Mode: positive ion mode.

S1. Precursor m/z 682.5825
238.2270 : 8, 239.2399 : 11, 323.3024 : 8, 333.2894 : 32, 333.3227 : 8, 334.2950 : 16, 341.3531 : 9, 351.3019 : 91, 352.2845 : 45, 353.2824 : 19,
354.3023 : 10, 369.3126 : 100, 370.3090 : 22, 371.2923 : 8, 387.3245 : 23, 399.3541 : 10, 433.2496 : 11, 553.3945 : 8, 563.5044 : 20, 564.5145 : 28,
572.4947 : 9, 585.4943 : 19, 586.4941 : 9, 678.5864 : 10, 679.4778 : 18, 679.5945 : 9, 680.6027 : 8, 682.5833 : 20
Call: Ion formula probably C40H77N2O6+. The selected precursor is its M+1 isotope peak. Confidence 0.61. Eluted at 11.1 min.

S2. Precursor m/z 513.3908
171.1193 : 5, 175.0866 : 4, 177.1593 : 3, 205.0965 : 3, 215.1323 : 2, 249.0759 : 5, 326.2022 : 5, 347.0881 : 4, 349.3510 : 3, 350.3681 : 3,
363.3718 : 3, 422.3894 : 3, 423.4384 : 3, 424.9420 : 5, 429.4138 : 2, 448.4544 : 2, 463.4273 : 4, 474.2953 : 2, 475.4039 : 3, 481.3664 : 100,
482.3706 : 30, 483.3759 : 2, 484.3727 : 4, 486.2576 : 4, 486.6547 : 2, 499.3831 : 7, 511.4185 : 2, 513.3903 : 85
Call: Ion formula probably C31H54NaO4+. Confidence 0.66. Eluted at 10.3 min.
Peaks:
513.3903 C31H54NaO4+ precursor
481.3664 C30H50NaO3+ (CH4O lost)

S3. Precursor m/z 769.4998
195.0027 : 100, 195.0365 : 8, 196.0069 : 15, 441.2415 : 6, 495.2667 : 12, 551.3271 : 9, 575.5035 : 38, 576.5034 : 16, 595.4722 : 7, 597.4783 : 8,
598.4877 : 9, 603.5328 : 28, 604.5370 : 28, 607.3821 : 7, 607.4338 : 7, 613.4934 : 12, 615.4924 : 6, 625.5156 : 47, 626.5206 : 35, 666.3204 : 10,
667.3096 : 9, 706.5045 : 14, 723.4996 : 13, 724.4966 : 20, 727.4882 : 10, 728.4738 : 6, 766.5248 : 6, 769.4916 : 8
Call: Ion formula probably C40H75NaO10P+. Eluted at 11.4 min.
Peaks:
769.4916 C40H75NaO10P+ precursor
727.4882 C38H73NaO9P+ (C2H2O lost)
595.4722 C39H63O4+ (CH12NaO6P lost)
575.5035 C37H67O4+ (C3H8NaO6P lost)
495.2667 C21H45NaO9P+
441.2415 C23H38O6P+
195.0027 C3H9NaO6P+

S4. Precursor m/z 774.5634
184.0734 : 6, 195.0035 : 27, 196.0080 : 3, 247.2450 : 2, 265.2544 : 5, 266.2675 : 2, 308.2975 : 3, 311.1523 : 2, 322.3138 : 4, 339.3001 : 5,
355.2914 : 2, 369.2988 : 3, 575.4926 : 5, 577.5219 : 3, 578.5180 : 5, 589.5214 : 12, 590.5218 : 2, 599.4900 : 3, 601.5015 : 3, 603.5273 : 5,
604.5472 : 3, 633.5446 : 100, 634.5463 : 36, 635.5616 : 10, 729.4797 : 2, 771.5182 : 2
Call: Ion formula probably C42H81NO9P+. Class: Glycerophospholipids. Confidence 0.81. Eluted at 12.1 min.
Peaks:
635.5616 C40H75O5+ (C2H6NO4P lost)
633.5446 C40H73O5+ (C2H8NO4P lost)
184.0734 C5H15NO4P+

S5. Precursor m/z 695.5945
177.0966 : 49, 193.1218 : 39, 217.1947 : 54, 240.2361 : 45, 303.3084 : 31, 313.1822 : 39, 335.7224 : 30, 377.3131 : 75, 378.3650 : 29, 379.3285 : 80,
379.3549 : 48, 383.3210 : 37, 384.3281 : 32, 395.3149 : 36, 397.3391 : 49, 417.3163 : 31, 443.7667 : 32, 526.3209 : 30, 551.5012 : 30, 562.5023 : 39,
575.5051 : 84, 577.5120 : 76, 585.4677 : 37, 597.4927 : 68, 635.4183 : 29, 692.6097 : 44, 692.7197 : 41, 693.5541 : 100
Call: Ion formula probably C46H79O4+. A better scan would help confirm this. Much of the strong signal is not assigned to this ion. Eluted at 11.3 min.

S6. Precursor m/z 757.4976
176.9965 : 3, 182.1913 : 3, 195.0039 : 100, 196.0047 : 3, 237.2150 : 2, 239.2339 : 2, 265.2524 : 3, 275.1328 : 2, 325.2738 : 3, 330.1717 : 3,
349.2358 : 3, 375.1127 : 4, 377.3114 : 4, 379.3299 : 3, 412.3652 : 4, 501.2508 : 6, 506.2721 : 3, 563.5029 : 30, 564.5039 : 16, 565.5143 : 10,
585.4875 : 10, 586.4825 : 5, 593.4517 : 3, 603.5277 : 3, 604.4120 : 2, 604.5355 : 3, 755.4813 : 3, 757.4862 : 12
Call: The ion is C39H75NaO10P+. Eluted at 11.7 min.

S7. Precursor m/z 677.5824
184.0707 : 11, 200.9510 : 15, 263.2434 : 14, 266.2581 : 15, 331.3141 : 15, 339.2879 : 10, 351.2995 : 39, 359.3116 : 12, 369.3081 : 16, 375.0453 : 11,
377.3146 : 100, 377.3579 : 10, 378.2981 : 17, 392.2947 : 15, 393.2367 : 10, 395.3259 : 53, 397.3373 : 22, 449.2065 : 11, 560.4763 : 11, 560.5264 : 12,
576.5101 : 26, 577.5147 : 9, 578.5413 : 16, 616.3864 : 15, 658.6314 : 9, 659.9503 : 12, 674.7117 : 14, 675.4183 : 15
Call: [M+H]+ of C41H76N2O5; a weak lead is CCCCCC=CCC=CCCCCCCCCCC(=O)OC(CCCCCCCC)CCCCCCC(=O)NC(CCCN)C(=O)O or something close to it. A better scan would help confirm this. Confidence 0.51. Eluted at 12.1 min.
Peaks:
576.5101 C37H68O4+•
395.3259 C23H43N2O3+
378.2981 C23H40NO3+
377.3146 C23H41N2O2+
351.2995 C21H39N2O2+
339.2879 C21H39O3+
Candidates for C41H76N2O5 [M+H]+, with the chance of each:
CCCCCC=CCC=CCCCCCCCCCC(=O)OC(CCCCCCCC)CCCCCCC(=O)NC(CCCN)C(=O)O 22%
CCCCCC=CCC=CCCCCCCCCCC(=O)OC(CCCCCCC)CCCCCCCC(=O)NC(CCCN)C(=O)O (in silico) 3%
none of these 75%

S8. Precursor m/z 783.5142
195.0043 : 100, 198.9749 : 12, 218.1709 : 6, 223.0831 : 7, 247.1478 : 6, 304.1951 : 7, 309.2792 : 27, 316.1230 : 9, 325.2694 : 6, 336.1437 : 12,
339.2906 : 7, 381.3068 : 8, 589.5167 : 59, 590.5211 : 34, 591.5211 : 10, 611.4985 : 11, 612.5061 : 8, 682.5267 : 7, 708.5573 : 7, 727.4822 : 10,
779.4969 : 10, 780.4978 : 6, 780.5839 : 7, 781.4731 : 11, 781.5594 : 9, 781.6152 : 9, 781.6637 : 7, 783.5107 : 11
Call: Ion formula probably C41H77NaO10P+. Eluted at 10.9 min.
Peaks:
783.5107 C41H77NaO10P+ precursor
339.2906 C21H39O3+
325.2694 C18H38NaO3+
309.2792 C20H37O2+
247.1478 C19H19+

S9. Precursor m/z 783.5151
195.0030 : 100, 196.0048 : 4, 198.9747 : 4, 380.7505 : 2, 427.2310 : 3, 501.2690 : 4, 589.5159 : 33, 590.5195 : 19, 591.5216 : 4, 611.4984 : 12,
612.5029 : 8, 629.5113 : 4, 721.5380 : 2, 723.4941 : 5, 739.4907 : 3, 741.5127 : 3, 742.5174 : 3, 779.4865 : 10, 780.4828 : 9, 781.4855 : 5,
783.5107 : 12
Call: Likely formula C41H77O10P ([M+Na]+, ion C41H77NaO10P+). Class: Glycerophospholipids. Confidence 0.86. Eluted at 12.0 min.
Peaks:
783.5107 C41H77NaO10P+ precursor
195.0030 C3H9NaO6P+

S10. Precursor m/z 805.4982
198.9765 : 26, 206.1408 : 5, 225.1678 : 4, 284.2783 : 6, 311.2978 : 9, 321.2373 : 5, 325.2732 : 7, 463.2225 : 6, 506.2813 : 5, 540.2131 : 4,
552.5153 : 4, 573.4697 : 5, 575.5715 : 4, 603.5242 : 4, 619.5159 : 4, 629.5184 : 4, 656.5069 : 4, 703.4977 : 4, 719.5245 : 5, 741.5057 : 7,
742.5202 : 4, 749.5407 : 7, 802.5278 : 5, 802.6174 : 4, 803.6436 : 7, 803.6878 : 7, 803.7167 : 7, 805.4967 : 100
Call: Ion formula probably C43H75NaO10P+. Eluted at 11.8 min.

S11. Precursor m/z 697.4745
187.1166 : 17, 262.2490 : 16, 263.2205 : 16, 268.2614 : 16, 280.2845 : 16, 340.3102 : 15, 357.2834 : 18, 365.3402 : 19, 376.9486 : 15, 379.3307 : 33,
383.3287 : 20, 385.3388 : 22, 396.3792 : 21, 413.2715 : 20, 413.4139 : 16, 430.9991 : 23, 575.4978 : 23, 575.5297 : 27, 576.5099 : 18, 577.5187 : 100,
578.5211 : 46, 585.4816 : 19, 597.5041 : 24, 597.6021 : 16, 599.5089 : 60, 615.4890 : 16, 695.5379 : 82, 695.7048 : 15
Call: Ion formula probably C37H71NaO8P+. A better scan would help confirm this. Eluted at 11.9 min.

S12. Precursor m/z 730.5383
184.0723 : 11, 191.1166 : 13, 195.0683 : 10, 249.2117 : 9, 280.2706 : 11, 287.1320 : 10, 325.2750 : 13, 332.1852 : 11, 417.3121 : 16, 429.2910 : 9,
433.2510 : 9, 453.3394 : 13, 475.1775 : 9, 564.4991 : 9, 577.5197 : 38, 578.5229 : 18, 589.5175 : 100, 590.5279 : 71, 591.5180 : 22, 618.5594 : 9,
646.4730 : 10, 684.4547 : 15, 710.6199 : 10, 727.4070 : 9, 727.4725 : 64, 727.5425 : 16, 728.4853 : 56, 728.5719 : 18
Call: The ion is C40H77NO8P+. Eluted at 10.8 min.

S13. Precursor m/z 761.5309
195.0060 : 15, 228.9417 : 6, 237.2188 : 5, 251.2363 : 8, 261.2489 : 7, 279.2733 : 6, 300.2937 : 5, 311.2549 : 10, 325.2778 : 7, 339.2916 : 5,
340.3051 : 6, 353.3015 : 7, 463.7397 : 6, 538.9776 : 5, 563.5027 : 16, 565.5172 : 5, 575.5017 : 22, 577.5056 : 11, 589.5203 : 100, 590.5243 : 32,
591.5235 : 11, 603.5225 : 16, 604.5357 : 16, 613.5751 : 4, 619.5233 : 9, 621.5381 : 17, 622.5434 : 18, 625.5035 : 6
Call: Likely formula C41H77O10P ([M+H]+, ion C41H78O10P+). Class: Glycerophospholipids. Confidence 0.95. Eluted at 12.2 min.
Peaks:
625.5035 C37H69O7+ (C4H9O3P lost)
621.5381 C39H74O3P+ (C2H4O7 lost)
619.5233 C39H72O3P+ (C2H6O7 lost)
613.5751 C38H77O5+ (C3HO5P lost)
589.5203 C38H69O4+ (C3H9O6P lost)
577.5056 C33H69O7+ (C8H9O3P lost)
575.5017 C37H67O4+ (C4H11O6P lost)
565.5172 C36H69O4+ (C5H9O6P lost)
563.5027 C36H67O4+ (C5H11O6P lost)
251.2363 C17H31O+
195.0060 C5H8O6P+

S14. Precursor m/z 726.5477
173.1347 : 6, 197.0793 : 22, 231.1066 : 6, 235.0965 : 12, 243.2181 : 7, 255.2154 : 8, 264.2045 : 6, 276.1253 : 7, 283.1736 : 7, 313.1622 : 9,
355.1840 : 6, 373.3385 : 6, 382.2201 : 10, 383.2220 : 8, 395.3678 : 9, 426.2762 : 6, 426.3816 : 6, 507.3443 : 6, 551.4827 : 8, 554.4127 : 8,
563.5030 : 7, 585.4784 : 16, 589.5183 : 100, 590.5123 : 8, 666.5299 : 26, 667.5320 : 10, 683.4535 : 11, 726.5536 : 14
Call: Ion formula probably C41H76NO9+. A better scan would help confirm this. Confidence 0.76. Eluted at 10.5 min.
Peaks:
726.5536 C41H76NO9+ precursor
666.5299 C39H72NO7+ (C2H4O2 lost)
590.5123 C37H68NO4+ (C4H8O5 lost)
589.5183 C38H69O4+ (C3H7NO5 lost)
563.5030 C36H67O4+ (C5H9NO5 lost)
551.4827 C38H63O2+ (C3H13NO7 lost)
395.3678 C29H47+
383.2220 C24H31O4+
283.1736 C12H27O7+
235.0965 C13H15O4+

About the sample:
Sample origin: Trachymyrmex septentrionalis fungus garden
Acquired on: maXis
Extract: dichloromethane/methanol
Method: C18 reversed phase, ESI, maXis Q-TOF
Material: fungus garden
Data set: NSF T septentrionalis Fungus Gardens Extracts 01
